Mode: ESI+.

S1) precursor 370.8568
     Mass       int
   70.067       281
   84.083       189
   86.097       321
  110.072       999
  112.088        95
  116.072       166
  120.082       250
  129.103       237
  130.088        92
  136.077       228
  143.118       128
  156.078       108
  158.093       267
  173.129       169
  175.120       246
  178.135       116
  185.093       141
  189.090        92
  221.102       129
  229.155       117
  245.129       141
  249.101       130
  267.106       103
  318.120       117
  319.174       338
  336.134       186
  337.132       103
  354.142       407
Fragments with one fitting formula: 158.093 C6H12N3O2+, 136.077 C8H10NO+, 130.088 C6H12NO2+, 120.082 C8H10N+, 116.072 C5H10NO2+, 86.097 C5H12N+. Observed at 2.7 min.

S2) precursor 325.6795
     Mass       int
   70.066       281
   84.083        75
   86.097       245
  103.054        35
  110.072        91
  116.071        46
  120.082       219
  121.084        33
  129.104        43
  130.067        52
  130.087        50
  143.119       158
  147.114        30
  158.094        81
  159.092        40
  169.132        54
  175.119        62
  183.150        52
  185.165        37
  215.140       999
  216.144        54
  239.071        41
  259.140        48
Fragments with one fitting formula: 120.082 C8H10N+, 86.097 C5H12N+, 70.066 C4H8N+. Observed at 2.7 min.

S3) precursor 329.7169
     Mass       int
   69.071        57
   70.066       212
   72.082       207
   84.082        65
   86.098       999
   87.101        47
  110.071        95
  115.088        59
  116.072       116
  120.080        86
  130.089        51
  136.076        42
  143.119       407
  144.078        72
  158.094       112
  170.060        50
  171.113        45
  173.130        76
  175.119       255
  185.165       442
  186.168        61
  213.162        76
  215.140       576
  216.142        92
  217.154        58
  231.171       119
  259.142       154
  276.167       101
Fragments with one fitting formula: 116.072 C5H10NO2+, 115.088 C5H11N2O+, 110.071 C5H8N3+, 86.098 C5H12N+, 84.082 C5H10N+, 70.066 C4H8N+. Observed at 2.7 min.

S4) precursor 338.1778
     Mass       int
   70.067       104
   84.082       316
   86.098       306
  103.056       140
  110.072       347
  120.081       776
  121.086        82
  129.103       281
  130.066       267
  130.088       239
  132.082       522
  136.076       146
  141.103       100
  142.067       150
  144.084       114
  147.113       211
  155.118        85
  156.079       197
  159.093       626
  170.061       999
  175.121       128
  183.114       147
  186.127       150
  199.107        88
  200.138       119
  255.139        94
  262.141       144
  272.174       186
Fragments with one fitting formula: 132.082 C9H10N+, 130.066 C9H8N+, 120.081 C8H10N+, 86.098 C5H12N+, 84.082 C5H10N+. Observed at 2.7 min.

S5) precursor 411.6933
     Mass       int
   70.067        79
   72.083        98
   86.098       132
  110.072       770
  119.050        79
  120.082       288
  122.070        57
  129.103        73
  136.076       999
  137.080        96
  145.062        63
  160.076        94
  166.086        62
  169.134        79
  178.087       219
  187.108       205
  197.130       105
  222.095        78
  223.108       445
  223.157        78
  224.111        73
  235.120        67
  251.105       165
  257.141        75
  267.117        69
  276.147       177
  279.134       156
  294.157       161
Fragments with one fitting formula: 145.062 C5H9N2O3+, 129.103 C6H13N2O+, 120.082 C8H10N+, 86.098 C5H12N+. Observed at 2.8 min.

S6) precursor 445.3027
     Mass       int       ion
   70.066       110  C4H8N+
   72.083       106
   86.097       999 C5H12N+
  110.072       164 C5H8N3+
  120.081       498 C8H10N+
  129.103        86 C6H13N2O+
  131.119        76 C6H15N2O+
  132.103       116 C6H14NO2+
  136.077       110 C8H10NO+
  157.098       118 C7H13N2O2+
  159.092        68 C10H11N2+
  175.087        69 C10H11N2O+
  185.095        93
  185.166       761 C10H21N2O+
  186.170        98
  197.129       113 C10H17N2O2+
  199.181       108 C11H23N2O+
  201.124        95 C9H17N2O3+
  203.140       127 C9H19N2O3+
  213.160       404 C11H21N2O2+
  214.160       116 C15H20N+
  215.141       344 C10H19N2O3+
  216.141        75
  225.125        86 C11H17N2O3+
  233.151       188 C10H21N2O4+
  235.107       128
  242.150        92 C11H20N3O3+
  243.133       167
C21H41N4O6+; most likely C21H40N4O6 as [M+H]+. No structure assigned. A better scan would help confirm this. Observed at 2.8 min.

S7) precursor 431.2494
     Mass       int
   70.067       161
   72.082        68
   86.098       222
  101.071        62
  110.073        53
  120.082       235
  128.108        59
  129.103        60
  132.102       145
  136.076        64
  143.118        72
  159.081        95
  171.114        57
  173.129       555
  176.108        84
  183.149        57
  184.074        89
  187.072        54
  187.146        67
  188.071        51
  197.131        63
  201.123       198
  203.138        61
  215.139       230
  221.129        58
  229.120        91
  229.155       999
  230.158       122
Fragments with one fitting formula: 128.108 C7H14NO+, 120.082 C8H10N+, 101.071 C4H9N2O+, 86.098 C5H12N+, 72.082 C4H10N+. Observed at 2.8 min.

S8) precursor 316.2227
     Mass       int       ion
   70.066       121  C4H8N+
   84.081       228 C5H10N+
   85.030       122
   86.098       551
  103.055       148   C8H7+
  109.102       999  C8H13+
  110.072       258 C5H8N3+
  110.107        74
  120.082       524 C8H10N+ (C7H20N2O4 lost)
  129.104       115 C6H13N2O+ (C9H17NO3 lost)
  130.069       140
  132.081       131 C9H10N+ (C6H20N2O4 lost)
  136.079       189
  142.062        77 C5H8N3O2+ (C10H22O2 lost)
  144.102        96 C7H14NO2+ (C8H16N2O2 lost)
  147.114       146 C6H15N2O2+ (C9H15NO2 lost)
  155.108       203 C9H15O2+ (C6H15N3O2 lost)
  156.081       138 C11H10N+ (C4H20N2O4 lost)
  157.133       444 C8H17N2O+ (C7H13NO3 lost)
  158.095        84
  159.088        72
  170.060       136 C11H8NO+ (C4H22N2O3 lost)
  175.117        78
  176.111        78
  180.080        75
  215.139        85 C10H19N2O3+ (C5H11NO lost)
  234.150       185 C14H20NO2+ (CH10N2O2 lost)
  257.140       104
C15H30N3O4+; most likely C15H29N3O4 as [M+H]+. No structure assigned. A better scan would help confirm this. Observed at 2.9 min.

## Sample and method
Sample origin: Mus musculus
Mass spectrometer: maXis
Sex: female
Method: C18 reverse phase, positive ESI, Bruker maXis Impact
Health: unhealthy (Salmonella infected)
Material: feces
Time: day 15
Extract: 50% methanol
Treatment: Salmonella infection
Study: SEED - Mouse Fecal Samples
MassIVE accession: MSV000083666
